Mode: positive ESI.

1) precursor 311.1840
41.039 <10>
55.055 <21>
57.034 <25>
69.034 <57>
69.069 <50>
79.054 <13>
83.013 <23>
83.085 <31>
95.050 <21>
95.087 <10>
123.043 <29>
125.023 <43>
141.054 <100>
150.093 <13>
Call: Ion C17H27O5+, likely [M+H]+ of C17H26O5; structure open. Confidence 0.83. Eluted at 5.8 min.
Peak formulas, by exact mass: 41.039 = C3H5+; 55.055 = C4H7+; 57.034 = C3H5O+; 69.034 = C4H5O+; 69.069 = C5H9+; 79.054 = C6H7+; 83.013 = C4H3O2+; 83.085 = C6H11+; 123.043 = C7H7O2+; 125.023 = C6H5O3+; 141.054 = C7H9O3+

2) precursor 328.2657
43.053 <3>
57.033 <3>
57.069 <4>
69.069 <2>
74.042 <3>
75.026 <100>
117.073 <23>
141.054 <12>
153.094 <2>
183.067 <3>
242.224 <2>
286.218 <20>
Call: Neutral losses: C3H6 to 286.218. Candidate ion formulas, none certain: C19H38NOS+ (63% of fragment height). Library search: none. Eluted at 5.8 min.

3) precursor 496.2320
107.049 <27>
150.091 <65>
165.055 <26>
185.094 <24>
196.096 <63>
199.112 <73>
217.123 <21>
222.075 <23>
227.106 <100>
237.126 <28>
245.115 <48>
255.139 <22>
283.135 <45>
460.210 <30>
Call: Best ion formula, uncertain: C28H34NO7+. Confidence 0.76. Eluted at 5.8 min.
Peak formulas, by exact mass: 107.049 = C7H7O+; 150.091 = C9H12NO+; 165.055 = C9H9O3+; 196.096 = C10H14NO3+; 199.112 = C14H15O+; 217.123 = C14H17O2+; 222.075 = C11H12NO4+; 227.106 = C15H15O2+; 237.126 = C17H17O+; 245.115 = C15H17O3+; 255.139 = C17H19O2+; 283.135 = C21H17N+•; 460.210 = C28H30NO5+ loss of 2 H2O

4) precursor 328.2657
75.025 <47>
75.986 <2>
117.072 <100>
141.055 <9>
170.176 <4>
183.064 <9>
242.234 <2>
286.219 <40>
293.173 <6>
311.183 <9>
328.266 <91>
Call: Neutral losses: C3H6 to 286.219. Candidate ion formulas, none certain: C19H38NOS+ (56% of fragment height). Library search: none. Eluted at 5.8 min.

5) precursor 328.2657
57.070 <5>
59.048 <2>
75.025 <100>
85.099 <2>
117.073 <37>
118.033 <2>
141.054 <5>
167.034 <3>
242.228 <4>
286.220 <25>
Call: Neutral losses: C3H6 to 286.220. Candidate ion formulas, none certain: C19H38NOS+ (67% of fragment height). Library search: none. Eluted at 5.8 min.

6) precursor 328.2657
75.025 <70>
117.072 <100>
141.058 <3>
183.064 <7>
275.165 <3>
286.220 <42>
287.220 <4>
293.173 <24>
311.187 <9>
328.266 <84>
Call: Neutral losses: C3H6 to 286.220. Candidate ion formulas, none certain: C19H38NOS+ (59% of fragment height). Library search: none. Eluted at 5.9 min.

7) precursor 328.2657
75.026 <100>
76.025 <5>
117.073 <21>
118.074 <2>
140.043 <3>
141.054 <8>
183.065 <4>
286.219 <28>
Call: Neutral losses: C3H6 to 286.219. Candidate ion formulas, none certain: C19H38NOS+ (58% of fragment height). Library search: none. Eluted at 5.9 min.

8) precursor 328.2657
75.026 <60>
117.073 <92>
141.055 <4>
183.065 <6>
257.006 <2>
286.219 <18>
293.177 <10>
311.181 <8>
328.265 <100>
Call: Neutral losses: C3H6 to 286.219. Candidate ion formulas, none certain: C19H38NOS+ (62% of fragment height). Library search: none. Eluted at 5.9 min.

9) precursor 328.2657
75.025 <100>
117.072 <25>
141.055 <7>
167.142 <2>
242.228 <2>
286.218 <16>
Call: Neutral losses: C3H6 to 286.218. Candidate ion formulas, none certain: C19H38NOS+ (70% of fragment height). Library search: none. Eluted at 5.9 min.

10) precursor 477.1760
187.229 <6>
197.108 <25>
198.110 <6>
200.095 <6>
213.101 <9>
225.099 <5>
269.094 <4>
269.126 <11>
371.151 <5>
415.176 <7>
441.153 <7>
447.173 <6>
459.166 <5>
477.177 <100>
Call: Best ion formula, uncertain: C25H25N4O6+. Confidence 0.76. Eluted at 5.9 min.
Peak formulas, by exact mass: 197.108 = C13H13N2+; 200.095 = C12H12N2O+•; 213.101 = C13H13N2O+; 269.094 = C18H11N3+•; 269.126 = C13H19NO5+•; 415.176 = C24H23N4O3+ loss of CH2O3; 441.153 = C25H21N4O4+ loss of 2 H2O; 459.166 = C25H23N4O5+ loss of H2O; 477.177 = C25H25N4O6+ precursor
Ranked candidates for C25H24N4O6 [M+H]+: O=C(COC(=O)C12CCC(=O)N1c1ccccc1C(=O)N2C1CC1)NC(=O)NCc1ccccc1 (8%); CC(=O)c1nc2ccccc2c(=O)n1C(CC1(O)c2ccccc2N2C(=O)C(C)(C)NC21)C(=O)O (5%); not listed (87%)

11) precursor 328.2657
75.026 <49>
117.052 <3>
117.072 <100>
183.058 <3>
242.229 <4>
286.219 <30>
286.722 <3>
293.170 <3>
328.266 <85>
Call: Neutral losses: C3H6 to 286.219. Candidate ion formulas, none certain: C19H38NOS+ (67% of fragment height). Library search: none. Eluted at 5.9 min.

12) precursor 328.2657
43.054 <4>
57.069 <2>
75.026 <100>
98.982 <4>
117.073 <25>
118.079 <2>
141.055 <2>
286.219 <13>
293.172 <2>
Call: Neutral losses: C3H6 to 286.219. Candidate ion formulas, none certain: C19H38NOS+ (67% of fragment height). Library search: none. Eluted at 5.9 min.

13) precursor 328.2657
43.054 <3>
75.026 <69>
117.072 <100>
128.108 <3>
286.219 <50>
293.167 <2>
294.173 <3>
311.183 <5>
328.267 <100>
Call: Neutral losses: C3H6 to 286.219. Candidate ion formulas, none certain: C19H38NOS+ (82% of fragment height). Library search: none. Eluted at 6.0 min.

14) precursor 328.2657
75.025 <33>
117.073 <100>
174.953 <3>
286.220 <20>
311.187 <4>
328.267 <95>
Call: Neutral losses: C3H6 to 286.220. Candidate ion formulas, none certain: C19H38NOS+ (76% of fragment height). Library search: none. Eluted at 6.0 min.

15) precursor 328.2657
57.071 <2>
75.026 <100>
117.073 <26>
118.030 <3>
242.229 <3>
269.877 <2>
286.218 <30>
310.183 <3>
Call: Neutral losses: C3H6 to 286.218. Candidate ion formulas, none certain: C19H38NOS+ (73% of fragment height). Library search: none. Eluted at 6.0 min.

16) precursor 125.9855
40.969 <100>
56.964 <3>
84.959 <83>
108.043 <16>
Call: Likely inorganic or metal-containing ion. Confidence 0.80. Eluted at 6.1 min.

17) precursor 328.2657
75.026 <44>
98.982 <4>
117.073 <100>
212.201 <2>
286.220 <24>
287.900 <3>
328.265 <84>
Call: Neutral losses: C3H6 to 286.220. Candidate ion formulas, none certain: C19H38NOS+ (81% of fragment height). If right, neutral C19H37NOS, [M+H]+. Under C19H38NOS+: assigned ions: 286.220 C16H32NOS+, 117.073 C6H13S+, 75.026 C3H7S+. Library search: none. Eluted at 6.1 min.

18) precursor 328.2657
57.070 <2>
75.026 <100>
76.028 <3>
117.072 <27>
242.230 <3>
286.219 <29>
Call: Neutral losses: C3H6 to 286.219. Candidate ion formulas, none certain: C19H38NOS+ (83% of fragment height). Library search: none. Eluted at 6.1 min.

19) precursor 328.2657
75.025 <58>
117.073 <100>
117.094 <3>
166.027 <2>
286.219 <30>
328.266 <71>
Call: Neutral losses: C3H6 to 286.219. Candidate ion formulas, none certain: C19H38NOS+ (76% of fragment height). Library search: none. Eluted at 6.1 min.

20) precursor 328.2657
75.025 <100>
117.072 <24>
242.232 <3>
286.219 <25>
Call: Neutral losses: C3H6 to 286.219. Candidate ion formulas, none certain: C19H38NOS+ (65% of fragment height). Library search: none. Eluted at 6.1 min.

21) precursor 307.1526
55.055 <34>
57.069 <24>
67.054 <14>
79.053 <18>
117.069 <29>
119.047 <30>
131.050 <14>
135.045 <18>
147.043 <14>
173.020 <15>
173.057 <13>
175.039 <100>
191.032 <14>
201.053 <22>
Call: Tentatively CCCCCCCC1CC2=CC(=O)C(C(=O)O)=C(O)C2=CO1 (C17H22O5, [M+H]+). Confidence 0.67. Eluted at 6.1 min.
Peak formulas, by exact mass: 55.055 = C4H7+; 57.069 = C4H9+; 67.054 = C5H7+; 79.053 = C6H7+; 131.050 = C9H7O+; 135.045 = C8H7O2+; 147.043 = C9H7O2+; 175.039 = C10H7O3+
Ranked candidates for C17H22O5 [M+H]+: CCCCCCCC1CC2=CC(=O)C(C(=O)O)=C(O)C2=CO1 (67%); 2-(1-hydroxyoctyl)-1,4-benzodioxine-3-carboxylic acid, CCCCCCCC(O)C1=C(C(=O)O)Oc2ccccc2O1 (5%); not listed (28%)

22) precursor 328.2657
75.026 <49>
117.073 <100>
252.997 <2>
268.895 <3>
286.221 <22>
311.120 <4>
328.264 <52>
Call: Candidate ion formulas, none certain: C19H38NOS+ (81% of fragment height). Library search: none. Eluted at 6.1 min.

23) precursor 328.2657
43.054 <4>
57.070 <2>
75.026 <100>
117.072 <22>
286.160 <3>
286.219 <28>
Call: Neutral losses: C3H6 to 286.219. Candidate ion formulas, none certain: C19H38NOS+ (86% of fragment height). If right, neutral C19H37NOS, [M+H]+. Under C19H38NOS+: main product ions: 286.219 C16H32NOS+, 117.072 C6H13S+, 75.026 C3H7S+, 43.054 C3H7+. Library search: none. Eluted at 6.1 min.

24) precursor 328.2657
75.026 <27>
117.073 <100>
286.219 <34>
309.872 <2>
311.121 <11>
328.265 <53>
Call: Neutral losses: C3H6 to 286.219. Candidate ion formulas, none certain: C19H38NOS+ (75% of fragment height). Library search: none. Eluted at 6.2 min.

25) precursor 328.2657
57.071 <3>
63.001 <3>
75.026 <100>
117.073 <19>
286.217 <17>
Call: Candidate ion formulas, none certain: C19H38NOS+ (66% of fragment height). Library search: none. Eluted at 6.2 min.

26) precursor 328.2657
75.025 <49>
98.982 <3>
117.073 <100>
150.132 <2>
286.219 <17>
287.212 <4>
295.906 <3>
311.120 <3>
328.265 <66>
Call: Neutral losses: C3H6 to 286.219. Candidate ion formulas, none certain: C19H38NOS+ (62% of fragment height). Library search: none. Eluted at 6.2 min.

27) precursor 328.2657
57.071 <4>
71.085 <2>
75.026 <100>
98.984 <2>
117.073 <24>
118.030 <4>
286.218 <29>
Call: Neutral losses: C3H6 to 286.218. Candidate ion formulas, none certain: C19H38NOS+ (83% of fragment height). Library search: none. Eluted at 6.2 min.

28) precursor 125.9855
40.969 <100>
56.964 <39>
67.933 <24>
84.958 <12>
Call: Likely inorganic or metal-containing ion. Confidence 0.80. Eluted at 6.2 min.

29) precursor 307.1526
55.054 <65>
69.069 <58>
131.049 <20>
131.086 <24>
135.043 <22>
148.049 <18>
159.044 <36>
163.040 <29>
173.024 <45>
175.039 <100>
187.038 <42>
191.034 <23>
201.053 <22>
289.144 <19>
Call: Ion C17H23O5+, likely [M+H]+ of C17H22O5; structure open. Confidence 0.89. Eluted at 6.2 min.
Peak formulas, by exact mass: 55.054 = C4H7+; 69.069 = C5H9+; 131.049 = C9H7O+; 131.086 = C10H11+; 135.043 = C8H7O2+; 159.044 = C10H7O2+; 175.039 = C10H7O3+; 191.034 = C10H7O4+; 289.144 = C17H21O4+ loss of H2O
Ranked candidates for C17H22O5 [M+H]+: CCCCCCCC1CC2=CC(=O)C(C(=O)O)=C(O)C2=CO1 (15%); not listed (85%)

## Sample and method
Organism or sample type: Penicillium atrosanguineum
Instrument: 6545 Q-TOF LC/MS
Preparation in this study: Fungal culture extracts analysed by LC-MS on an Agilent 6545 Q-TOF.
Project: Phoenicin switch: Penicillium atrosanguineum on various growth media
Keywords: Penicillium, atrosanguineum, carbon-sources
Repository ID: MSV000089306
